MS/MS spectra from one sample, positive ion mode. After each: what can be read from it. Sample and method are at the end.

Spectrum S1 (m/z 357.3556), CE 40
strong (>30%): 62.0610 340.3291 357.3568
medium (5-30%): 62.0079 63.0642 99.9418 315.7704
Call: Ion formula C22H46NO2+; adduct and structure open. What was isolated is the M+1 isotope of that ion. RT = 204 s

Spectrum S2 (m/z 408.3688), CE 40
strong (>30%): 89.0607 195.1234 [C8H19O5+]
medium (5-30%): 54.0229 65.8978 87.9152 133.0869 177.1145 234.1837 242.2977 275.7370 277.9392 301.7910
Call: Best ion formula, uncertain: C22H50NO5+. A better scan would help confirm this. RT = 205 s.
Possible structures for C22H46O5 [M+NH4]+ (probability): 2-[2-[2-(2-tetradecoxyethoxy)ethoxy]ethoxy]ethanol, CCCCCCCCCCCCCCOCCOCCOCCOCCO: 28%; something else: 72%

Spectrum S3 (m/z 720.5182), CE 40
strong (>30%): 184.0737 [C5H15NO4P+]
medium (5-30%): 60.0819 [C3H10N+] 86.0972 [C5H12N+] 125.0003 [C2H6O4P+]
weak (<5%): 71.0740 301.7853
Call: Tentatively the lipid PC 30:1;O (C38H75NO9P, [M]+). RT = 206 s

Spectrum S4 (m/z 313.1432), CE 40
strong (>30%): 91.0550 [C7H7+]
medium (5-30%): 57.0710 [C4H9+] 149.0236 [C8H5O3+ (loss of C11H16O)] 301.8042
weak (<5%): 116.0520 159.0215 215.0844 242.2334 274.9979 284.2115
Call: Likely Benzyl butyl phthalate, CCCCOC(=O)c1ccccc1C(=O)OCc1ccccc1 or a close isomer (C19H20O4, [M+H]+). Likely class: Benzene and substituted derivatives. RT = 207 s.
Possible structures for C19H20O4 [M+H]+ (probability): Benzyl butyl phthalate, CCCCOC(=O)c1ccccc1C(=O)OCc1ccccc1: 81%; something else: 19%

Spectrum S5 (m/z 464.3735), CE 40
strong (>30%): 74.0973 [C4H12N+]
medium (5-30%): 57.0708 [C4H9+]
Call: Best ion formula, uncertain: C28H50NO4+. RT = 210 s

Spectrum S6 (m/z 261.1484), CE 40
strong (>30%): 149.0237 [C8H5O3+ (loss of C8H16)]
medium (5-30%): 57.0708 [C4H9+] 65.0397 [C5H5+ (loss of C11H16O3)] 71.0866 [C5H11+ (loss of C11H10O3)] 121.0294 [C7H5O2+ (loss of C9H16O)]
weak (<5%): 119.9216 121.0398
Call: Tentatively MEHP, CCCCC(CC)COC(=O)c1ccccc1C(=O)O (C16H22O4, [M+H-H2O]+). Likely class: Benzene and substituted derivatives. RT = 212 s.
Possible structures for C16H22O4 [M+H-H2O]+ (probability): MEHP, CCCCC(CC)COC(=O)c1ccccc1C(=O)O: 65%; Octyl hydrogen phthalate, CCCCCCCCOC(=O)c1ccccc1C(=O)O: 9%; something else: 26%

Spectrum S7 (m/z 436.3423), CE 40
strong (>30%): 113.0603 [C6H9O2+] 149.0236 [C8H5O3+]
medium (5-30%): 57.0709 [C4H9+] 69.0347 [C4H5O+] 71.0863 [C5H11+] 167.0344 [C8H7O4+] 301.8102
weak (<5%): 133.0863 137.9467 154.1232 212.2270 309.8995
Call: Ion C26H46NO4+, likely [M+NH4]+ of C26H42O4; structure open. RT = 213 s

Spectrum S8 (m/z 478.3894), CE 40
strong (>30%): 88.1129 [C5H14N+]
medium (5-30%): 71.0865 [C5H11+] 301.7925 311.2941
weak (<5%): 57.0709
Call: Best ion formula, uncertain: C29H52NO4+. Likely class: Steroids and steroid derivatives. RT = 214 s

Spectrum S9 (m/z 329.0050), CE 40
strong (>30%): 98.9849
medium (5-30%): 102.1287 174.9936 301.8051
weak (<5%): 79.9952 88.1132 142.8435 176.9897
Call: Best ion formula, uncertain: C9H19Cl3O4P+. What was isolated is the M+2 isotope of that ion. RT = 218 s

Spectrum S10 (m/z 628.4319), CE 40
strong (>30%): 104.1077 [C5H14NO+] 569.3597 [C29H55NaO7P+ (loss of C3H9N)]
medium (5-30%): 60.0819 [C3H10N+] 69.0709 [C5H9+] 86.0970 [C5H12N+] 133.0862 146.9817 301.7874 628.4307 [C32H64NNaO7P+ precursor]
weak (<5%): 57.0707 [C4H9+] 59.0613 89.0605 340.3234 [C21H42NO2+] 442.7166
Call: Probably LPC 24:1, C32H64NO7P, as [M+Na]+. RT = 219 s

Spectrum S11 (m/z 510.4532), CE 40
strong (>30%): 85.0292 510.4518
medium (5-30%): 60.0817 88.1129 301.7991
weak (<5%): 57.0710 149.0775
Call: Low-mass fragments fit 88.1129 C5H14N+, 85.0292 C4H5O2+. Ranked ion formulas (unconfirmed): C31H60NO4+ 0.42. RT = 219 s

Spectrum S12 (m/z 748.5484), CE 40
strong (>30%): 184.0736 [C5H15NO4P+]
medium (5-30%): 60.0817 [C3H10N+] 86.0972 [C5H12N+] 125.0002 [C2H6O4P+]
weak (<5%): 71.0738
Call: Probably PC 32:1;O, C40H78NO9P, as [M+H]+. RT = 220 s

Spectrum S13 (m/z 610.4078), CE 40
strong (>30%): 57.0708 [C4H9+] 88.0400 [C3H6NO2+] 98.9847 [H4O4P+] 106.0509 [C3H8NO3+] 425.3996
medium (5-30%): 60.0455 [C2H6NO+] 69.0707 [C5H9+] 71.0865 [C5H11+] 83.0867 [C6H11+] 85.1024 [C6H13+] 88.1132 [C5H14N+] 95.0862 [C7H11+] 155.0115 [C3H8O5P+] 213.1215 301.7792 301.8167 438.3980 [C27H52NO3+ (loss of C3H9O6P)] 505.3680 [C27H54O6P+ (loss of C3H7NO3)] 576.7479
Call: Ion formula C30H61NO9P+; adduct and structure open. Likely class: Glycerophospholipids. RT = 225 s

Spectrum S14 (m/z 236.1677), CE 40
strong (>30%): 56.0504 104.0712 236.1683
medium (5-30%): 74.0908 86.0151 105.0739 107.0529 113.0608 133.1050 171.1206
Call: Low-mass fragments fit 104.0712 C4H10NO2+. RT = 229 s

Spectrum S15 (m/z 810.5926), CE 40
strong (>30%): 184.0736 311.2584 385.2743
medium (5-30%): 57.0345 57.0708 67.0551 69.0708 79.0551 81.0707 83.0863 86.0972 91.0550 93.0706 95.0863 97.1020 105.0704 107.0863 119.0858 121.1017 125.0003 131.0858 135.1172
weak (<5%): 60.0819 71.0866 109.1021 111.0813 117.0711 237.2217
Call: Low-mass fragments fit 135.1172 C10H15+, 131.0858 C10H11+, 121.1017 C9H13+, 119.0858 C9H11+, 107.0863 C8H11+, 105.0704 C8H9+, 97.1020 C7H13+, 95.0863 C7H11+, 93.0706 C7H9+, 91.0550 C7H7+, 86.0972 C5H12N+, 83.0863 C6H11+, 81.0707 C6H9+, 79.0551 C6H7+, 69.0708 C5H9+, 67.0551 C5H7+. The spectrum may be mixed. RT = 230 s

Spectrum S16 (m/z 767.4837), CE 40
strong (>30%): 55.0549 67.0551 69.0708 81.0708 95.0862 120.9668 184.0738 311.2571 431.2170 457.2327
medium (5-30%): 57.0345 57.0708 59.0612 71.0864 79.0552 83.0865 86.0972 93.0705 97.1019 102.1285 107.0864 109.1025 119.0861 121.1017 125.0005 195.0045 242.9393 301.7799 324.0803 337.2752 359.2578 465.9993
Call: Low-mass fragments fit 121.1017 C9H13+, 119.0861 C9H11+, 107.0864 C8H11+, 102.1285 C6H16N+, 97.1019 C7H13+, 95.0862 C7H11+, 93.0705 C7H9+, 86.0972 C5H12N+, 83.0865 C6H11+, 81.0708 C6H9+, 79.0552 C6H7+, 71.0864 C5H11+, 67.0551 C5H7+, 59.0612 C2H7N2+, 55.0549 C4H7+. RT = 236 s

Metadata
Sample origin: Homo sapiens; Rickettsia parkeri
MS platform: Thermo Q Exactive HF hybrid Orbitrap
Treatment: Rickettsia parkeri infection
Strain: A549
Material: A549 cells
Time: 4 days
Dataset: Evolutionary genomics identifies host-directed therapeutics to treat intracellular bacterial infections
